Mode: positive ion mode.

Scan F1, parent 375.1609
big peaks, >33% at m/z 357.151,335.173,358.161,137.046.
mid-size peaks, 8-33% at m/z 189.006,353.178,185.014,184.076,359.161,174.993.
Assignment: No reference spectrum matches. No confident formula. Neutral losses: H2O to 357.151. Elutes at 322 s.

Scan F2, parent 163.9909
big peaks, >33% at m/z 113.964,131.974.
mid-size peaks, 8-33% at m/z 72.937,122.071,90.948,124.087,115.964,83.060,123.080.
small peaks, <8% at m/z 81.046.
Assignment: Likely inorganic or metal-containing ion. Elutes at 335 s.

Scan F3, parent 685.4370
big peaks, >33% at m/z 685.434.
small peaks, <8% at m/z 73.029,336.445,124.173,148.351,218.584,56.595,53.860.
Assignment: Ion formula C42H63NaO4P+; adduct and structure open. Another ion of the same compound would help confirm this. Elutes at 461 s.

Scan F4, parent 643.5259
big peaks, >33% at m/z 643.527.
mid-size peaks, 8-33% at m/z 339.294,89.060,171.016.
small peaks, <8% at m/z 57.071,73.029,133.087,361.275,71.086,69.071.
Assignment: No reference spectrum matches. No confident formula. By mass alone: 89.060 C4H9O2+, 73.029 C3H5O2+, 71.086 C5H11+, 69.071 C5H9+, 57.071 C4H9+. Commonly read as 89.060 (polyethylene glycol unit), though other structures fit. Elutes at 351 s.

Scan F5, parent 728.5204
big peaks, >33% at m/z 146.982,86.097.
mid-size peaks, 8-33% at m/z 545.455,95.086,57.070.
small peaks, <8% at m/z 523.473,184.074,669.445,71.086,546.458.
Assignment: Likely formula C38H76NO8P ([M+Na]+, ion C38H76NNaO8P+). Likely class: Glycerophospholipids. Elutes at 363 s.
Assigned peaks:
- 57.070 C4H9+
- 71.086 C5H11+
- 86.097 C5H12N+
- 95.086 C7H11+
- 146.982 C2H5NaO4P+
- 669.445 C35H67NaO8P+

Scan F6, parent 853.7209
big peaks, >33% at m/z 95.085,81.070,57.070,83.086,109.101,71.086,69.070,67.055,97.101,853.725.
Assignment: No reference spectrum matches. No confident formula. By mass alone: 109.101 C8H13+, 97.101 C7H13+, 95.085 C7H11+, 83.086 C6H11+, 81.070 C6H9+, 71.086 C5H11+, 69.070 C5H9+, 67.055 C5H7+, 57.070 C4H9+. Elutes at 444 s.

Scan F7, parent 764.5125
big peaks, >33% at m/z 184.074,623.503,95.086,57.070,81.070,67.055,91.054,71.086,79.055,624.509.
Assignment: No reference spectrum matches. No confident formula. By mass alone: 95.086 C7H11+, 91.054 C7H7+, 81.070 C6H9+, 79.055 C6H7+, 71.086 C5H11+, 67.055 C5H7+, 57.070 C4H9+. Commonly read as 91.054 (benzyl or tropylium), though other structures fit. Elutes at 378 s.

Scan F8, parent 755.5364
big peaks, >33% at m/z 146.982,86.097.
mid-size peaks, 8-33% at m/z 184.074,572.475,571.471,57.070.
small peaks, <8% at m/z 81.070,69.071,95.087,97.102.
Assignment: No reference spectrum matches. No confident formula. By mass alone: 97.102 C7H13+, 95.087 C7H11+, 86.097 C5H12N+, 81.070 C6H9+, 69.071 C5H9+, 57.070 C4H9+. Elutes at 357 s.

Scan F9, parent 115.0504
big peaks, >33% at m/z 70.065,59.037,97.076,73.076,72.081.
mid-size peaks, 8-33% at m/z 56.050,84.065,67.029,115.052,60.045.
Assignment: Ion formula probably C4H7N2O2+. The call may need more than this one scan. Much of the strong signal is not assigned to this ion. Elutes at 442 s.

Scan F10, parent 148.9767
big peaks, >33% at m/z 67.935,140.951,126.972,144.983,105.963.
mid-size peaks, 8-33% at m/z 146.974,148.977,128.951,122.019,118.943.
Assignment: Likely inorganic or metal-containing ion. Elutes at 484 s.

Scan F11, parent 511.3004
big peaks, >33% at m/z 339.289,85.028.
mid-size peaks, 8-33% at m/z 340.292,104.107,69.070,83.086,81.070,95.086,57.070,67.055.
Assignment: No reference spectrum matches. No confident formula. By mass alone: 104.107 C5H14NO+, 95.086 C7H11+, 85.028 C4H5O2+, 83.086 C6H11+, 81.070 C6H9+, 69.070 C5H9+, 67.055 C5H7+, 57.070 C4H9+. Commonly read as 104.107 (choline), though other structures fit. Elutes at 339 s.

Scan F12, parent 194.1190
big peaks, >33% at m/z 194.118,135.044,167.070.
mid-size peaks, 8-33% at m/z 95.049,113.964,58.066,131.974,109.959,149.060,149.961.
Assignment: Likely formula C11H15NO2 ([M+H]+, ion C11H16NO2+). Elutes at 303 s.
Assigned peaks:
- 58.066 C3H8N+
- 95.049 C6H7O+
- 135.044 C8H7O2+
- 149.060 C9H9O2+
- 194.118 C11H16NO2+ precursor

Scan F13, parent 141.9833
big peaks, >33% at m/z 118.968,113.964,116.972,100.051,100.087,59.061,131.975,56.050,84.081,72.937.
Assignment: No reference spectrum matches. No confident formula. Elutes at 360 s.

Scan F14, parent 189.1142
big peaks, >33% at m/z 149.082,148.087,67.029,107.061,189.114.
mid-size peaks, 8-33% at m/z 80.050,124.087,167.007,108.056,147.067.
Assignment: Ion formula probably C10H13N4+. Elutes at 386 s.
Assigned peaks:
- 67.029 C3H3N2+
- 80.050 C5H6N+
- 107.061 C6H7N2+
- 108.056 C5H6N3+
- 124.087 C6H10N3+
- 147.067 C7H7N4+
- 148.087 C8H10N3+
- 149.082 C7H9N4+
- 189.114 C10H13N4+ precursor

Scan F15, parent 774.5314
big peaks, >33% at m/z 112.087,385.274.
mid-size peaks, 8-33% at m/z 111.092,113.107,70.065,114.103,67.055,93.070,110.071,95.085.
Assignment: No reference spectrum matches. No confident formula. By mass alone: 113.107 C6H13N2+, 111.092 C6H11N2+, 95.085 C7H11+, 93.070 C7H9+, 70.065 C4H8N+, 67.055 C5H7+. Commonly read as 70.065 (proline immonium), though other structures fit. Elutes at 462 s.

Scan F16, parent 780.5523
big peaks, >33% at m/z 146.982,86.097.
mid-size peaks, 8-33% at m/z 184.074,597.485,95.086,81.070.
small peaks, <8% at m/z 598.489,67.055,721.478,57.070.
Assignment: Likely formula C42H80NO8P ([M+Na]+, ion C42H80NNaO8P+). Likely class: Glycerophospholipids. Elutes at 362 s.
Assigned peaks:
- 57.070 C4H9+
- 67.055 C5H7+
- 81.070 C6H9+
- 86.097 C5H12N+
- 95.086 C7H11+
- 146.982 C2H5NaO4P+
- 721.478 C39H71NaO8P+

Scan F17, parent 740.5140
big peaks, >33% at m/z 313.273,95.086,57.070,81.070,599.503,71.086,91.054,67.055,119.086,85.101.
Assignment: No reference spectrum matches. No confident formula. By mass alone: 119.086 C9H11+, 95.086 C7H11+, 91.054 C7H7+, 85.101 C6H13+, 81.070 C6H9+, 71.086 C5H11+, 67.055 C5H7+, 57.070 C4H9+. Commonly read as 91.054 (benzyl or tropylium), though other structures fit. Elutes at 463 s.

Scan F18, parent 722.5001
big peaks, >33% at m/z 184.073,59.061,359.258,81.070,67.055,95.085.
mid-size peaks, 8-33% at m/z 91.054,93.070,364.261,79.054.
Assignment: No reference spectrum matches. No confident formula. By mass alone: 95.085 C7H11+, 93.070 C7H9+, 91.054 C7H7+, 81.070 C6H9+, 79.054 C6H7+, 67.055 C5H7+, 59.061 C2H7N2+. Commonly read as 91.054 (benzyl or tropylium), though other structures fit. Elutes at 465 s.

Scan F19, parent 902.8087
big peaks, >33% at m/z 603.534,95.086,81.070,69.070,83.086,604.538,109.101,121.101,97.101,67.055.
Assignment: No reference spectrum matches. No confident formula. By mass alone: 121.101 C9H13+, 109.101 C8H13+, 97.101 C7H13+, 95.086 C7H11+, 83.086 C6H11+, 81.070 C6H9+, 69.070 C5H9+, 67.055 C5H7+. Elutes at 443 s.

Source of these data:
Sample origin: Mus musculus
Instrument: Q-Exactive
Preparation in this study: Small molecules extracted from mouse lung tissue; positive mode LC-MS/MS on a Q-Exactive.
Genotype: LDLR knockout
Material: lung tissue
Medium: high-fat diet
Method: positive mode LC-MS/MS, Q-Exactive
Dataset: Mouse Lung Tissue Extract
